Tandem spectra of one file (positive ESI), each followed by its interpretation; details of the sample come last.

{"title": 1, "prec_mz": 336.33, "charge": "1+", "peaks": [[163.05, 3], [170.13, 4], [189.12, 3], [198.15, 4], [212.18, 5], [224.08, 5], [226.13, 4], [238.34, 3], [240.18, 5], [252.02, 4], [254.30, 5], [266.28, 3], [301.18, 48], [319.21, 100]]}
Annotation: Ion formula probably C22H42NO+. The call may need more than this one scan. RT 6121 s. Collision energy 35.

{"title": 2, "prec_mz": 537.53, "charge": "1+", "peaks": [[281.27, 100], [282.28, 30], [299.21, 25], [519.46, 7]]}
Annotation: Ion formula probably C34H69N2O2+. The call may need more than this one scan. Estimated probability 0.81. RT 6128 s. Collision energy 35.
Ranked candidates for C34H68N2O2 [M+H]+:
- N-[2-(hexadecanoylamino)ethyl]hexadecanamide, CCCCCCCCCCCCCCCC(=O)NCCNC(=O)CCCCCCCCCCCCCCC (48%)
- something else (52%)

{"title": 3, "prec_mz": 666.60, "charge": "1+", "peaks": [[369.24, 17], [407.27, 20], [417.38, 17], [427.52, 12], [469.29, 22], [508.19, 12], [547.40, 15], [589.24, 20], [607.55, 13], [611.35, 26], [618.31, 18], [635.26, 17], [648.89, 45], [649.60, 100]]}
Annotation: Ion formula probably C41H80NO5+. The call may need more than this one scan. RT 6140 s. Collision energy 35.

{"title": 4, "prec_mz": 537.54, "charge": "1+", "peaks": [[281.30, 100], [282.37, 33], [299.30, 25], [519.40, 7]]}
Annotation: Ion formula probably C34H69N2O2+. The call may need more than this one scan. Estimated probability 0.83. RT 6151 s. Collision energy 35.
Ranked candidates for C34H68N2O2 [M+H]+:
- N-[2-(hexadecanoylamino)ethyl]hexadecanamide, CCCCCCCCCCCCCCCC(=O)NCCNC(=O)CCCCCCCCCCCCCCC (48%)
- something else (52%)

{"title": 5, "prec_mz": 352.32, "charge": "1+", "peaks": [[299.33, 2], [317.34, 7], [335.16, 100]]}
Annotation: Ion formula probably C22H42NO2+. The call may need more than this one scan. RT 6158 s. Collision energy 35.

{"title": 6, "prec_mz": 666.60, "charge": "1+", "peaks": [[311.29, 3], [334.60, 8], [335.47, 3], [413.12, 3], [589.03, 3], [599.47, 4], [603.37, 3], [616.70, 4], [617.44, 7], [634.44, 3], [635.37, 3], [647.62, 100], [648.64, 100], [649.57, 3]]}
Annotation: Ion formula probably C41H80NO5+. The call may need more than this one scan. RT 6162 s. Collision energy 35.

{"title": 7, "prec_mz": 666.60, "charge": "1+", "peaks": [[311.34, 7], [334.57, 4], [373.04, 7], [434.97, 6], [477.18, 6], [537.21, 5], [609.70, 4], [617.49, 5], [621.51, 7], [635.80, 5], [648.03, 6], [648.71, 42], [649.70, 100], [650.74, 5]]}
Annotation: Ion formula probably C41H80NO5+. The call may need more than this one scan. RT 6162 s. Collision energy 35.

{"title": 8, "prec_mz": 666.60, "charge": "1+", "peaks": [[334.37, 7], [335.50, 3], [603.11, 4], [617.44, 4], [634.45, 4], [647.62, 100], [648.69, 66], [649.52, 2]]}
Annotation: Ion formula probably C41H80NO5+. The call may need more than this one scan. RT 6165 s. Collision energy 35.

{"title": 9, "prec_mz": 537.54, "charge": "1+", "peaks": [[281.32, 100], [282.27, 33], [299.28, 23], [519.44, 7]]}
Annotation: Ion formula probably C34H69N2O2+. The call may need more than this one scan. Estimated probability 0.81. RT 6185 s. Collision energy 35.
Ranked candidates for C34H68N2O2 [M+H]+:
- N-[2-(hexadecanoylamino)ethyl]hexadecanamide, CCCCCCCCCCCCCCCC(=O)NCCNC(=O)CCCCCCCCCCCCCCC (48%)
- something else (52%)

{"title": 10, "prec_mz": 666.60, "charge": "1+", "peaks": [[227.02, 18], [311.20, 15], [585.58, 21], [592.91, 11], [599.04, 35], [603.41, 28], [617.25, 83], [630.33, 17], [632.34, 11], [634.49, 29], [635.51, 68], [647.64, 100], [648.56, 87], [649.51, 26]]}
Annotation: Ion formula probably C41H80NO5+. The call may need more than this one scan. RT 6190 s. Collision energy 35.

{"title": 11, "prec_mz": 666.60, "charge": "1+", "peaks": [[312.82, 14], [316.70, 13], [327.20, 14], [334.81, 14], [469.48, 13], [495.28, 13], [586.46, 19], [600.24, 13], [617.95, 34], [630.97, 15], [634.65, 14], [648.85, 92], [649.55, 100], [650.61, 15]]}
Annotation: Ion formula probably C41H80NO5+. The call may need more than this one scan. RT 6190 s. Collision energy 35.

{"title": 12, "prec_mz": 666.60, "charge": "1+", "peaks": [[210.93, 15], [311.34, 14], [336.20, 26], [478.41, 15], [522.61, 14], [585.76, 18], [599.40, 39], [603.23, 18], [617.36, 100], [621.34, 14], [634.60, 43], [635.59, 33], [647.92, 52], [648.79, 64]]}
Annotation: Ion formula probably C41H80NO5+. The call may need more than this one scan. RT 6192 s. Collision energy 35.

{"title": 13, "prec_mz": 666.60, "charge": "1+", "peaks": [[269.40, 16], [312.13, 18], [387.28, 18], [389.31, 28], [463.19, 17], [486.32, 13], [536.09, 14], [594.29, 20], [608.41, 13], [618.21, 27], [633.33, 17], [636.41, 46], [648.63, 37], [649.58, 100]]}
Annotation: Ion formula probably C41H80NO5+. The call may need more than this one scan. RT 6192 s. Collision energy 35.

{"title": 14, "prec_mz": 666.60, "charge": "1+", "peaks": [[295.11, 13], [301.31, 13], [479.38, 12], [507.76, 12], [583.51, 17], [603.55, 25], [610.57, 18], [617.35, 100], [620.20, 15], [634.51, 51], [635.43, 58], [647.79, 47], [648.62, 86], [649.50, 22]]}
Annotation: Ion formula probably C41H80NO5+. The call may need more than this one scan. RT 6194 s. Collision energy 35.

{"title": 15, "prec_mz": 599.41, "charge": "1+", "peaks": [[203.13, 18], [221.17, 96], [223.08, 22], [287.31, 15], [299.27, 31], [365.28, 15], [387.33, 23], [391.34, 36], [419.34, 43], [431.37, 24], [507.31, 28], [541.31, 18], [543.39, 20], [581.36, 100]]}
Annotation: Ion formula probably C40H55O4+. The call may need more than this one scan. RT 6195 s. Collision energy 35.

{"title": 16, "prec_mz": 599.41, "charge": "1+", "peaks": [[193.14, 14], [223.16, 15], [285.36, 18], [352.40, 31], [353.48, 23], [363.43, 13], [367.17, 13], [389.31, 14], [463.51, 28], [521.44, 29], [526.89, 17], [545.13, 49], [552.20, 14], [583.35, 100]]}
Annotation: Ion formula probably C40H55O4+. The call may need more than this one scan. RT 6213 s. Collision energy 35.

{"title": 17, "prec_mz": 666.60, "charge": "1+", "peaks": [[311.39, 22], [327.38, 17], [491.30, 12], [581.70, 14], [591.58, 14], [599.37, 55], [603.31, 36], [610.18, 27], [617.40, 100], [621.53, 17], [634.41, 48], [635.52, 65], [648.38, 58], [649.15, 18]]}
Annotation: Ion formula probably C41H80NO5+. The call may need more than this one scan. RT 6216 s. Collision energy 35.

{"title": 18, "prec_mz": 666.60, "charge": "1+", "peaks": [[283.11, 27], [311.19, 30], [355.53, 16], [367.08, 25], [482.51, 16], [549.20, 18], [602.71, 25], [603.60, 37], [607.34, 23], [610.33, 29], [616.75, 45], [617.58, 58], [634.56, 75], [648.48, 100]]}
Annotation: Ion formula probably C41H80NO5+. The call may need more than this one scan. RT 6221 s. Collision energy 35.

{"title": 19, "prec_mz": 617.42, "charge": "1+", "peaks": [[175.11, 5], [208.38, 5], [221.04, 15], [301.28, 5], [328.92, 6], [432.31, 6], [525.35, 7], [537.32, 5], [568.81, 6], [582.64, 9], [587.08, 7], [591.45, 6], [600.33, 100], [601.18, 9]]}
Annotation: Ion formula probably C40H57O5+. The call may need more than this one scan. RT 6228 s. Collision energy 35.

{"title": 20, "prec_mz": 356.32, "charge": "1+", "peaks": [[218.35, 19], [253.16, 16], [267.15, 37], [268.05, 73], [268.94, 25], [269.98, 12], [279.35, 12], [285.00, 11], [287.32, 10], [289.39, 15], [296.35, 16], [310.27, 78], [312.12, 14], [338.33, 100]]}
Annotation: Ion formula probably C21H42NO3+. The call may need more than this one scan. RT 6233 s. Collision energy 35.

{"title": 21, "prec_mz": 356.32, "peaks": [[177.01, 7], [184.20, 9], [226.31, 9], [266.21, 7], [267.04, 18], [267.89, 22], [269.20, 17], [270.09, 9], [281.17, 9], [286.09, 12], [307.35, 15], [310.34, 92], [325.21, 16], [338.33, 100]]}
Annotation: Ion formula probably C21H42NO3+. The call may need more than this one scan. RT 6235 s. Collision energy 35.

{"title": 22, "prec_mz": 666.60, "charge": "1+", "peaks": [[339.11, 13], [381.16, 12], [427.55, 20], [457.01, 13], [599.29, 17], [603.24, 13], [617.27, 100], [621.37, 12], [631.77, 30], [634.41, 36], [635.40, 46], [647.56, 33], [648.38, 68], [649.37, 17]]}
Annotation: Ion formula probably C41H80NO5+. The call may need more than this one scan. RT 6243 s. Collision energy 35.

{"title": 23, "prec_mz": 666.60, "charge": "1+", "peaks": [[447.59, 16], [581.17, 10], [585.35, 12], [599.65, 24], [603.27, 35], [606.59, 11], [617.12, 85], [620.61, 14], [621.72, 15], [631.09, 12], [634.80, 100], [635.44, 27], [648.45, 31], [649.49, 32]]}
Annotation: Ion formula probably C41H80NO5+. The call may need more than this one scan. RT 6266 s. Collision energy 35.

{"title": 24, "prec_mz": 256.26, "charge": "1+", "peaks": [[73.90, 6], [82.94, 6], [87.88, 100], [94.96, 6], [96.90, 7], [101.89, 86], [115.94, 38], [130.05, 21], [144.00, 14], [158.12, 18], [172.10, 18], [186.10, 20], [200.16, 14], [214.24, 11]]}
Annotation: Ion formula probably C16H34NO+. The call may need more than this one scan. RT 6270 s. Collision energy 35.

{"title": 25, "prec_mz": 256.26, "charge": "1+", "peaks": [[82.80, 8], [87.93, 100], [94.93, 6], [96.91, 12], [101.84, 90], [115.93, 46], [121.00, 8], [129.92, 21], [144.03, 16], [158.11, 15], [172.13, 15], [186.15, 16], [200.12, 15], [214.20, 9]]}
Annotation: Ion formula probably C16H34NO+. The call may need more than this one scan. RT 6275 s. Collision energy 35.

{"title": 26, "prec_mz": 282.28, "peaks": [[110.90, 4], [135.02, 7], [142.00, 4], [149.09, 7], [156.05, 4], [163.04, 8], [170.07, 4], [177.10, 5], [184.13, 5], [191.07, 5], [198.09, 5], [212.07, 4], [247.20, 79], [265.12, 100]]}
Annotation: Ion formula probably C18H36NO+. The call may need more than this one scan. RT 6296 s. Collision energy 35.

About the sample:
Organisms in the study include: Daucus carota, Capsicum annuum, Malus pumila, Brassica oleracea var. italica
Instrument: LTQ-FT (Thermo Fisher Scientific)
Sample metadata: isolate: KDRI2022_SE62_KP005; tissue: shoot; organism: Brassica rapa var. pekinensis
Dataset: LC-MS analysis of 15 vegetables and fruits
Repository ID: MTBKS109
